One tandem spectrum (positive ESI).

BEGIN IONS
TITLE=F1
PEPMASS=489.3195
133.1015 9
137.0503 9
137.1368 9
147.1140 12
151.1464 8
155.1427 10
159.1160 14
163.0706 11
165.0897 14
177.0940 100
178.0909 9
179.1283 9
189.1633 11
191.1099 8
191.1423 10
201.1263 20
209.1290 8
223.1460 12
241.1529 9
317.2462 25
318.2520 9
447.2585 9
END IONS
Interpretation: Small ions: 133.1015 C10H13+. Formula: undetermined. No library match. tR 289 s.

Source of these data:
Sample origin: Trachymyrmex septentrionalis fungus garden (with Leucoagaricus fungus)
Acquired on: maXis
This injection: method: UPLC C18 reversed phase, maXis Q-TOF, ESI positive; latitude and longitude as deposited: 30.48 N, 84.38 W; material: fungus garden; extract: dichloromethane-methanol 2:1; health: healthy; setting: Florida (colony collection site)
Dataset: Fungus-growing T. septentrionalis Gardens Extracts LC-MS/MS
